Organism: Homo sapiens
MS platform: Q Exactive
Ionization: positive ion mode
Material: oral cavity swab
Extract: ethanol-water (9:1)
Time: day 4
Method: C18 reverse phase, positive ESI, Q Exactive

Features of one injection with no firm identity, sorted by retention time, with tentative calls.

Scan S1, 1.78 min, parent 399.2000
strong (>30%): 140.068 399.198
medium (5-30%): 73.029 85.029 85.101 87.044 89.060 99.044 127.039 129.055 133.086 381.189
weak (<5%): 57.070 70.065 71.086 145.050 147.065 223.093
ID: Neutral losses: H2O to 381.189. Low-mass fragments fit 89.060 C4H9O2+, 87.044 C4H7O2+, 85.101 C6H13+, 85.029 C4H5O2+, 73.029 C3H5O2+, 71.086 C5H11+, 70.065 C4H8N+, 57.070 C4H9+. Often a marker: 89.060 (polyethylene glycol unit); isomers are possible. No confident formula. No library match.

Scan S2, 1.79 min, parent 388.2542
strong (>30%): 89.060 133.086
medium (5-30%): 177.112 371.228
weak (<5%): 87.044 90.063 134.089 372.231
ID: [M+NH4]+ of C16H34O9, probably Octaethylene glycol, OCCOCCOCCOCCOCCOCCOCCOCCO. Class: Organooxygen compounds. (p = 0.90).
Fragment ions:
- 87.044 C4H7O2+
- 89.060 C4H9O2+ (piece *CCOCCO)
- 133.086 C6H13O3+ (piece *CCOCCOCCO)
- 177.112 C8H17O4+ (piece *CCOCCOCCOCCO)
- 371.228 C16H35O9+ (loss of NH3)
Candidates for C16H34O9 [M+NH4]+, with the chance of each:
- Octaethylene glycol, OCCOCCOCCOCCOCCOCCOCCOCCO 0.90
- none of these 0.10

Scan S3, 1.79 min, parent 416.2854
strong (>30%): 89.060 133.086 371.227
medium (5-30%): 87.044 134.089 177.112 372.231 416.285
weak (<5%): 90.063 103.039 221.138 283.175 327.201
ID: Likely formula C18H38O9 ([M+NH4]+, ion C18H42NO9+). Class: Organooxygen compounds. (p = 0.84).
Fragment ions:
- 87.044 C4H7O2+
- 89.060 C4H9O2+
- 133.086 C6H13O3+
- 177.112 C8H17O4+
- 221.138 C10H21O5+ (loss of C8H21NO4)
- 283.175 C12H27O7+ (loss of C6H15NO2)
- 371.227 C16H35O9+ (loss of C2H7N)
- 416.285 precursor
Candidates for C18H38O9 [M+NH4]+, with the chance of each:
- 3,6,9,12,15,18,21,24-octaoxahexacosan-1-ol, CCOCCOCCOCCOCCOCCOCCOCCOCCO 0.41
- none of these 0.59

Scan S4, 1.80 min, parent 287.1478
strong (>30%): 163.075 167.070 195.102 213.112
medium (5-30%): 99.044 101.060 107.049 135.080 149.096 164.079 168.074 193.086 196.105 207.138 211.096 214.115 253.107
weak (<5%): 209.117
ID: Likely formula C14H22O6 ([M+H]+, ion C14H23O6+). (p = 0.86).
Fragment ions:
- 99.044 C5H7O2+ (loss of C9H16O4)
- 101.060 C5H9O2+ (loss of C9H14O4)
- 107.049 C7H7O+ (loss of C7H16O5)
- 135.080 C9H11O+ (loss of C5H12O5)
- 149.096 C10H13O+ (loss of C4H10O5)
- 167.070 C9H11O3+ (loss of C5H12O3)
- 193.086 C11H13O3+ (loss of C3H10O3)
- 195.102 C11H15O3+ (loss of C3H8O3)
- 207.138 C13H19O2+ (loss of CH4O4)
- 209.117 C12H17O3+ (loss of C2H6O3)
- 211.096 C11H15O4+ (loss of C3H8O2)
- 213.112 C11H17O4+ (loss of C3H6O2)
- 253.107 C13H17O5+ (loss of CH6O)
Candidates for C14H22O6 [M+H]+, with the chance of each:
- COc1cc(CCCO)cc(OC)c1OC(CO)CO 0.14
- none of these 0.86

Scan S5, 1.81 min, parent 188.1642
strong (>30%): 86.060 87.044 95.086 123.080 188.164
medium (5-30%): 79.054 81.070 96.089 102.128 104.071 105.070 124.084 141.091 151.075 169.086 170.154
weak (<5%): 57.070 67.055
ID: Ion formula C10H22NO2+; adduct and structure open. Class: Carboxylic acids and derivatives. (p = 0.99).
Fragment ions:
- 57.070 C4H9+ (loss of C6H13NO2)
- 79.054 C6H7+ (loss of C4H15NO2)
- 81.070 C6H9+ (loss of C4H13NO2)
- 86.060 C4H8NO+ (loss of C6H14O)
- 87.044 C4H7O2+ (loss of C6H15N)
- 95.086 C7H11+ (loss of C3H11NO2)
- 102.128 C6H16N+ (loss of C4H6O2)
- 104.071 C4H10NO2+ (loss of C6H12)
- 170.154 C10H20NO+ (loss of H2O)
- 188.164 precursor

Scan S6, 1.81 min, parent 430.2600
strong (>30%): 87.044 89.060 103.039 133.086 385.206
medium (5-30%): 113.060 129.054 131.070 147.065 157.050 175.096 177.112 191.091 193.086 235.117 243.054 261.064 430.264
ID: Probably not a sample metabolite as such: magnesium adduct ion, MgC16H39N4O6Na+. (p = 0.55)

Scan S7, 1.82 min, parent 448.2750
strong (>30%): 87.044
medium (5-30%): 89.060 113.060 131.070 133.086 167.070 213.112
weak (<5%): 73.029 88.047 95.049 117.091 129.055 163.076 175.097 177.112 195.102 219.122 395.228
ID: Ion formula probably C18H42NO11+. (p = 0.66).
Fragment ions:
- 73.029 C3H5O2+
- 87.044 C4H7O2+
- 89.060 C4H9O2+
- 95.049 C6H7O+
- 113.060 C6H9O2+
- 129.055 C6H9O3+
- 131.070 C6H11O3+
- 133.086 C6H13O3+
- 163.076 C10H11O2+
- 167.070 C9H11O3+
- 175.097 C8H15O4+
- 195.102 C11H15O3+
- 213.112 C11H17O4+
- 219.122 C10H19O5+

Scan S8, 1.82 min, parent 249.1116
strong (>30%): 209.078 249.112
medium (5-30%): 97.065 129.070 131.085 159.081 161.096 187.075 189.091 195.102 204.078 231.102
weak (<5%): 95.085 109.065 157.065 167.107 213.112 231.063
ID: Likely formula C14H16O4 ([M+H]+, ion C14H17O4+). (p = 0.71).
Fragment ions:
- 95.085 C7H11+ (loss of C7H6O4)
- 97.065 C6H9O+ (loss of C8H8O3)
- 109.065 C7H9O+ (loss of C7H8O3)
- 129.070 C10H9+ (loss of C4H8O4)
- 131.085 C10H11+ (loss of C4H6O4)
- 157.065 C11H9O+ (loss of C3H8O3)
- 159.081 C11H11O+ (loss of C3H6O3)
- 161.096 C11H13O+ (loss of C3H4O3)
- 167.107 C10H15O2+ (loss of C4H2O2)
- 187.075 C12H11O2+ (loss of C2H6O2)
- 189.091 C12H13O2+ (loss of C2H4O2)
- 195.102 C11H15O3+ (loss of C3H2O)
- 204.078 C12H12O3+•
- 231.102 C14H15O3+ (loss of H2O)
- 249.112 precursor

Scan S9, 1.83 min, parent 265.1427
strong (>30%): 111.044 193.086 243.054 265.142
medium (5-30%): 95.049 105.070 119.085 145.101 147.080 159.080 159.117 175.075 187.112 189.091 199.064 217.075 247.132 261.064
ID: Ion formula C15H21O4+; adduct and structure open. This scan alone may not settle the call. (p = 0.96).
Fragment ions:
- 95.049 C6H7O+ (loss of C9H14O3)
- 105.070 C8H9+ (loss of C7H12O4)
- 111.044 C6H7O2+ (loss of C9H14O2)
- 119.085 C9H11+ (loss of C6H10O4)
- 145.101 C11H13+ (loss of C4H8O4)
- 147.080 C10H11O+ (loss of C5H10O3)
- 159.080 C11H11O+ (loss of C4H10O3)
- 159.117 C12H15+ (loss of C3H6O4)
- 175.075 C11H11O2+ (loss of C4H10O2)
- 187.112 C13H15O+ (loss of C2H6O3)
- 189.091 C12H13O2+ (loss of C3H8O2)
- 193.086 C11H13O3+ (loss of C4H8O)
- 247.132 C15H19O3+ (loss of H2O)
- 265.142 precursor

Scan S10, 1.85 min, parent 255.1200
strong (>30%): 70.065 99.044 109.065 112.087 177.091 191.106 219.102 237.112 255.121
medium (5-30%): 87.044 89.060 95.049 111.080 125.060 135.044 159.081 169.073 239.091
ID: Low-mass fragments fit 89.060 C4H9O2+, 87.044 C4H7O2+, 70.065 C4H8N+. Often a marker: 89.060 (polyethylene glycol unit), 70.065 (proline immonium); isomers are possible. No confident formula. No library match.

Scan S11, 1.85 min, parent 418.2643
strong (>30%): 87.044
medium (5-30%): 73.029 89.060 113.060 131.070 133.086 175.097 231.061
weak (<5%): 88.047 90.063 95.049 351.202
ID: Tentatively COC(O)COCCOCCOCCOCCOCCOCCOCCO or a related isomer (C17H36O10, [M+NH4]+). (p = 0.50).
Fragment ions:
- 73.029 C3H5O2+
- 87.044 C4H7O2+
- 89.060 C4H9O2+
- 113.060 C6H9O2+
- 131.070 C6H11O3+
- 133.086 C6H13O3+
- 175.097 C8H15O4+
Candidates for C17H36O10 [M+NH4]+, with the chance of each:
- COC(O)COCCOCCOCCOCCOCCOCCOCCO 0.17
- none of these 0.83

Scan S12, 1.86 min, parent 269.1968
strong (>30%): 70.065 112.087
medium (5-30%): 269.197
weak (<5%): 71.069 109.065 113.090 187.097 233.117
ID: Ion formula probably C13H25N4O2+. (p = 0.71).
Fragment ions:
- 70.065 C4H8N+ (loss of C9H17N3O2)
- 109.065 C7H9O+ (loss of C6H16N4O)
- 112.087 C5H10N3+ (loss of C8H15NO2)
- 269.197 precursor

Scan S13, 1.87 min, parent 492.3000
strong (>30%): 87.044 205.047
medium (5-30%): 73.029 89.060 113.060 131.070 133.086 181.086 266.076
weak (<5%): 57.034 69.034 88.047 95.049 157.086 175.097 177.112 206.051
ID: Tentatively OCCOCCOCCOCCOCCOOCCOCCOCCOCCOCCO or a related isomer (C20H42O12, [M+NH4]+). Class: Organooxygen compounds. (p = 0.52).
Fragment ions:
- 73.029 C3H5O2+
- 87.044 C4H7O2+
- 89.060 C4H9O2+
- 113.060 C6H9O2+
- 131.070 C6H11O3+
- 133.086 C6H13O3+
- 157.086 C8H13O3+
- 175.097 C8H15O4+
- 181.086 C10H13O3+
Candidates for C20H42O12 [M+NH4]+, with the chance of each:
- OCCOCCOCCOCCOCCOOCCOCCOCCOCCOCCO 0.19
- none of these 0.81

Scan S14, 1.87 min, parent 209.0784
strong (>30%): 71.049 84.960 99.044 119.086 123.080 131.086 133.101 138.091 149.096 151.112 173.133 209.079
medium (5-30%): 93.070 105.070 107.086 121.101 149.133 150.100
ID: Low-mass fragments fit 107.086 C8H11+, 93.070 C7H9+, 71.049 C4H7O+. No confident formula. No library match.

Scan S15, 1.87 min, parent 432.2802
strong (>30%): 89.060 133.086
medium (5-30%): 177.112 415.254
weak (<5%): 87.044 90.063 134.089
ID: [M+NH4]+ of C18H38O10, probably Nonaethylene glycol, OCCOCCOCCOCCOCCOCCOCCOCCOCCO. (p = 0.88).
Fragment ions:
- 87.044 C4H7O2+
- 89.060 C4H9O2+ (piece *CCOCCO)
- 133.086 C6H13O3+ (piece *CCOCCOCCO)
- 177.112 C8H17O4+ (piece *CCOCCOCCOCCO)
- 415.254 C18H39O10+ (loss of NH3)
Candidates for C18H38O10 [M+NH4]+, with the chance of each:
- Nonaethylene glycol, OCCOCCOCCOCCOCCOCCOCCOCCOCCO 0.88
- none of these 0.12

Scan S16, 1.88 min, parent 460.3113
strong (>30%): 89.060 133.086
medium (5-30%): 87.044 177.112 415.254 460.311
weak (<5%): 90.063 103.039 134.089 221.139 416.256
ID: [M+NH4]+ of C20H42O10; best candidate, uncertain: PEG-10EO, CCOCCOCCOCCOCCOCCOCCOCCOCCOCCO. Class: Organooxygen compounds. (p = 0.55).
Fragment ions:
- 87.044 C4H7O2+
- 89.060 C4H9O2+
- 133.086 C6H13O3+
- 177.112 C8H17O4+
- 415.254 C18H39O10+ (loss of C2H7N)
- 460.311 precursor
Candidates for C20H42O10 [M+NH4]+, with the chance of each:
- PEG-10EO, CCOCCOCCOCCOCCOCCOCCOCCOCCOCCO 0.55
- none of these 0.45

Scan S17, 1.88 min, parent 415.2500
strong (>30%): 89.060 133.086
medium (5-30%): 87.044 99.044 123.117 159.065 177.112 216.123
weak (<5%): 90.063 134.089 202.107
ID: [M+H]+ of C18H38O10, probably Nonaethylene glycol, OCCOCCOCCOCCOCCOCCOCCOCCOCCO. Class: Organooxygen compounds. (p = 0.86).
Fragment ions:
- 87.044 C4H7O2+
- 89.060 C4H9O2+ (piece *CCOCCO)
- 99.044 C5H7O2+
- 123.117 C9H15+
- 133.086 C6H13O3+ (piece *CCOCCOCCO)
- 159.065 C7H11O4+
- 177.112 C8H17O4+ (piece *CCOCCOCCOCCO)
Candidates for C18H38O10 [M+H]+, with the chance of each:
- Nonaethylene glycol, OCCOCCOCCOCCOCCOCCOCCOCCOCCO 0.86
- none of these 0.14

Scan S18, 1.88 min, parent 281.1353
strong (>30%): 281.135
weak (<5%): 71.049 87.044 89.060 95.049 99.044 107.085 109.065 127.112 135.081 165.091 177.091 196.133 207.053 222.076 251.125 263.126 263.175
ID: Likely formula C13H22O5 ([M+Na]+, ion C13H22NaO5+). This scan alone may not settle the call. (p = 0.70).
Fragment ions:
- 71.049 C4H7O+
- 87.044 C4H7O2+ (loss of C9H15NaO3)
- 89.060 C4H9O2+ (loss of C9H13NaO3)
- 95.049 C6H7O+ (loss of C7H15NaO4)
- 99.044 C5H7O2+ (loss of C8H15NaO3)
- 107.085 C8H11+ (loss of C5H11NaO5)
- 109.065 C7H9O+ (loss of C6H13NaO4)
- 127.112 C8H15O+ (loss of C5H7NaO4)
- 135.081 C9H11O+ (loss of C4H11NaO4)
- 165.091 C10H13O2+ (loss of C3H9NaO3)
- 177.091 C11H13O2+ (loss of C2H9NaO3)
- 251.125 C12H20NaO4+ (loss of CH2O)
- 263.126 C13H20NaO4+ (loss of H2O)
- 281.135 precursor

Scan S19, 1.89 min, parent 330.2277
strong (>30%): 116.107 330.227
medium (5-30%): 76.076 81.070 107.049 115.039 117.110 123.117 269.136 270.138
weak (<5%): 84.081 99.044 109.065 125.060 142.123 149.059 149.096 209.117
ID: Ion formula probably C17H32NO5+. (p = 0.81).
Fragment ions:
- 76.076 C3H10NO+
- 81.070 C6H9+
- 84.081 C5H10N+
- 107.049 C7H7O+
- 115.039 C5H7O3+
- 116.107 C6H14NO+
- 123.117 C9H15+
- 330.227 precursor

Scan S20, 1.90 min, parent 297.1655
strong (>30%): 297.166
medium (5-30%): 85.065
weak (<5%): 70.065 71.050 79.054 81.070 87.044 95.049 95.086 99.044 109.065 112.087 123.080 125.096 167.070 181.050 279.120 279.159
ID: Low-mass fragments fit 95.086 C7H11+, 87.044 C4H7O2+, 81.070 C6H9+, 79.054 C6H7+, 71.050 C4H7O+, 70.065 C4H8N+. Often a marker: 70.065 (proline immonium); isomers are possible. Candidate ion formulas, none certain: C11H25N2O7+, score 0.27. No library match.

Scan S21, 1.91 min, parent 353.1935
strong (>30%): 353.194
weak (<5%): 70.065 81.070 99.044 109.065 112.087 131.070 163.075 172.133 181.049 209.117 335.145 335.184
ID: Neutral losses: H2O to 335.184. Low-mass fragments fit 81.070 C6H9+, 70.065 C4H8N+. Often a marker: 70.065 (proline immonium); isomers are possible. No confident formula. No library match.

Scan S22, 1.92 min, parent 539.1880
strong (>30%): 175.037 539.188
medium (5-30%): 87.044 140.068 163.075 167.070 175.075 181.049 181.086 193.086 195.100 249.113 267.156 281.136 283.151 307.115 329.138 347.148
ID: Tentatively COc1cc(C(O)C(CO)Oc2ccc(C(O)C(CO)c3ccc(O)c(OC)c3)cc2OC)ccc1O or a related isomer (C27H32O10, [M+Na]+). Another ion of the same compound would help confirm this. (p = 0.52).
Fragment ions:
- 87.044 C4H7O2+
- 163.075 C10H11O2+
- 167.070 C9H11O3+
- 175.037 C8H8NaO3+
- 175.075 C11H11O2+
- 181.049 C9H9O4+
- 181.086 C10H13O3+
- 193.086 C11H13O3+
- 195.100 C9H16NaO3+
- 249.113 C14H17O4+
- 267.156 C13H24NaO4+
- 281.136 C13H22NaO5+
- 283.151 C13H24NaO5+
- 307.115 C14H20NaO6+
- 539.188 precursor

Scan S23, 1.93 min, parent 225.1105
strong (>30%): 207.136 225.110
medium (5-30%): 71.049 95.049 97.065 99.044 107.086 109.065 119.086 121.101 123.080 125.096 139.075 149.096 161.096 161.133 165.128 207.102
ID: Low-mass fragments fit 121.101 C9H13+, 119.086 C9H11+, 107.086 C8H11+, 71.049 C4H7O+. No confident formula. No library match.

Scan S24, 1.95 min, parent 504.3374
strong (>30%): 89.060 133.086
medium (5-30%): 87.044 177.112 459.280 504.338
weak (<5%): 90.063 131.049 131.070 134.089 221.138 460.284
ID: [M+NH4]+ of C22H46O11; best candidate, uncertain: CCOCCOCCOCCOCCOCCOCCOCCOCCOCCOCCO. (p = 0.64).
Fragment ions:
- 87.044 C4H7O2+
- 89.060 C4H9O2+
- 133.086 C6H13O3+
- 177.112 C8H17O4+
- 459.280 C20H43O11+ (loss of C2H7N)
- 504.338 precursor
Candidates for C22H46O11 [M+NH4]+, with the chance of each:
- CCOCCOCCOCCOCCOCCOCCOCCOCCOCCOCCO 0.64
- OCCOCCOCCOCCOCCCCOCCOCCOCCOCCOCCO 0.03
- none of these 0.33

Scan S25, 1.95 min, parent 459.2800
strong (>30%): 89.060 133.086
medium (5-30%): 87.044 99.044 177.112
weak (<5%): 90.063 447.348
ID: [M+H]+ of C20H42O11, probably decaethylene glycol, OCCOCCOCCOCCOCCOCCOCCOCCOCCOCCO. Class: Organooxygen compounds. (p = 0.78).
Fragment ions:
- 87.044 C4H7O2+
- 89.060 C4H9O2+ (piece *CCOCCO)
- 99.044 C5H7O2+
- 133.086 C6H13O3+ (piece *CCOCCOCCO)
- 177.112 C8H17O4+ (piece *CCOCCOCCOCCO)
Candidates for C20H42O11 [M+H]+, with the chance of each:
- decaethylene glycol, OCCOCCOCCOCCOCCOCCOCCOCCOCCOCCO 0.78
- none of these 0.22
